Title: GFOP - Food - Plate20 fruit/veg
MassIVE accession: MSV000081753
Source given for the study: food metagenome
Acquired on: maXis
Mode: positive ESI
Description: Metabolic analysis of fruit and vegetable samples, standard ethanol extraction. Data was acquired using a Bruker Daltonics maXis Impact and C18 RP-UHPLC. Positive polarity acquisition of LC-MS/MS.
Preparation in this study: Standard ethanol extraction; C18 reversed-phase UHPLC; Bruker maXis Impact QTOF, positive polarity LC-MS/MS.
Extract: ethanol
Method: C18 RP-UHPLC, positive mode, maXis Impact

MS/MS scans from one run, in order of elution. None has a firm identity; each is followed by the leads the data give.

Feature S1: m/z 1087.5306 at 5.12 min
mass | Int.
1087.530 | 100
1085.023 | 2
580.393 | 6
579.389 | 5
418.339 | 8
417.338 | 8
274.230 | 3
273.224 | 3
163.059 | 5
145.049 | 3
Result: The ion is C51H84NaO23+. Another ion of the same compound would help confirm this.

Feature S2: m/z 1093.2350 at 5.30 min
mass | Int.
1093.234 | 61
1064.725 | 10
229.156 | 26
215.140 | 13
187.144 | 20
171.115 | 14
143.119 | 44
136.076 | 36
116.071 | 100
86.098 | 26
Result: By mass alone: 143.119 C7H15N2O+, 116.071 C5H10NO2+.

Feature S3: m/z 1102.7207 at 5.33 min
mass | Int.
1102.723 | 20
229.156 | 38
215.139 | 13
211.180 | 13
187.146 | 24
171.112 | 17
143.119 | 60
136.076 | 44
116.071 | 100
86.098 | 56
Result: By mass alone: 143.119 C7H15N2O+, 116.071 C5H10NO2+, 86.098 C5H12N+. Commonly read as 86.098 (leucine or isoleucine immonium), though other structures fit.

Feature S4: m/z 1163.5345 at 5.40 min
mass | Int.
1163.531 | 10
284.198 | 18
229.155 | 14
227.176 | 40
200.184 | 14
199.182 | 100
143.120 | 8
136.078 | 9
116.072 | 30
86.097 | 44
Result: By mass alone: 116.072 C5H10NO2+, 86.097 C5H12N+. Commonly read as 86.097 (leucine or isoleucine immonium), though other structures fit.

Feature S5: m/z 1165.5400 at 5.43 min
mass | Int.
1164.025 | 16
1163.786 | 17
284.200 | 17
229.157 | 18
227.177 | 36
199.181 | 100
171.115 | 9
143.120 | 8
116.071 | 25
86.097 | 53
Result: By mass alone: 116.071 C5H10NO2+, 86.097 C5H12N+. Commonly read as 86.097 (leucine or isoleucine immonium), though other structures fit.
